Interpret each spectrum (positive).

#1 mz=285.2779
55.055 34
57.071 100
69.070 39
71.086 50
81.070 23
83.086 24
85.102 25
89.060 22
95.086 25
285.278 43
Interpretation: Tentatively stearic acid, CCCCCCCCCCCCCCCCCC(=O)O or a related isomer (C18H36O2, [M+H]+). Class: Fatty Acyls. RT = 2 s.
Ranked candidates for C18H36O2 [M+H]+: stearic acid, CCCCCCCCCCCCCCCCCC(=O)O 51% | ethyl hexadecanoate, CCCCCCCCCCCCCCCC(=O)OCC 6% | none of these 43%

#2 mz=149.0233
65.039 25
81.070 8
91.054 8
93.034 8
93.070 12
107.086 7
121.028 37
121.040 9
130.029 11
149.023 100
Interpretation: Neutral losses: CO to 121.028. Ion formula C8H5O3+; adduct and structure open. RT = 12 s

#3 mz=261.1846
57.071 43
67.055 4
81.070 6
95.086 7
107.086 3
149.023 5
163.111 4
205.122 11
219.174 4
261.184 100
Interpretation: Neutral losses: C4H8 to 205.122. Ion C17H25O2+, likely [M+H]+ of C17H24O2; structure open. RT = 12 s

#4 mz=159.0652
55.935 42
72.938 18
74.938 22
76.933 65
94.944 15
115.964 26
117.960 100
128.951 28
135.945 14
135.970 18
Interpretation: Tentative composition C7H11O4+. Much of the strong signal is not assigned to this ion. RT = 13 s

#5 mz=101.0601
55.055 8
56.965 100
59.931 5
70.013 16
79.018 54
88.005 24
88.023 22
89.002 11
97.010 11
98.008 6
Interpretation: Ion C5H9O2+, likely [M+H]+ of C5H8O2; structure open. Much of the strong signal is not assigned to this ion. RT = 14 s

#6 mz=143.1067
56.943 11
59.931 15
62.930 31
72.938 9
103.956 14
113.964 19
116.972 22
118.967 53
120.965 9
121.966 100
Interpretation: Ion formula C8H15O2+; adduct and structure open. This scan alone may not settle the call. Much of the strong signal is not assigned to this ion. RT = 14 s

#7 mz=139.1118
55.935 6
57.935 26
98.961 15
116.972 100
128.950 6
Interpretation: Tentative composition C9H15O+. Much of the strong signal is not assigned to this ion. RT = 14 s

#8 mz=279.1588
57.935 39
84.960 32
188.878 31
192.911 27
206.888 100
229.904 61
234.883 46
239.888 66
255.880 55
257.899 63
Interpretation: Tentative composition C16H23O4+. Much of the strong signal is not assigned to this ion. RT = 14 s

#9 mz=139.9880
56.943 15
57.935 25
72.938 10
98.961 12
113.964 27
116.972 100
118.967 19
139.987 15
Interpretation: Likely inorganic or metal-containing ion. RT = 14 s

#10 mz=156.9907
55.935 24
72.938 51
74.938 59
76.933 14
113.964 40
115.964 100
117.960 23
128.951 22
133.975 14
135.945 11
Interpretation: Likely inorganic or metal-containing ion. RT = 14 s

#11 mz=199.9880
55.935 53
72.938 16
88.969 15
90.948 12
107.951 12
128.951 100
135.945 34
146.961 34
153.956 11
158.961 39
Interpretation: Likely inorganic or metal-containing ion. RT = 15 s

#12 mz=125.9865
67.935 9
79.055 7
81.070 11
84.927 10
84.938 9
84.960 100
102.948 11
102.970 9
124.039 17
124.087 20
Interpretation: No formula scored well. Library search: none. RT = 15 s

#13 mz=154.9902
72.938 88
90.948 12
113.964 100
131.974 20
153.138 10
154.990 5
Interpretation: Likely inorganic or metal-containing ion. RT = 16 s

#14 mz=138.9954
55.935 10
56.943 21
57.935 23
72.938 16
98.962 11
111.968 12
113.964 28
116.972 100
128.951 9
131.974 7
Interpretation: Likely inorganic or metal-containing ion. RT = 16 s

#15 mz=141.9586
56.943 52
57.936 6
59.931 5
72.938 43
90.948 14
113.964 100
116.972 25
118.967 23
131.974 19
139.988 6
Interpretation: Likely inorganic or metal-containing ion. RT = 17 s

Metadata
Mass spectrometer: Q Exactive Plus
Sample metadata: run type: pooled QC; method: C8 column, positive mode, Q Exactive Plus
Study: carnitine treatment, acute stage Chagas disease, liver and oesophagus, positive mode
Keywords: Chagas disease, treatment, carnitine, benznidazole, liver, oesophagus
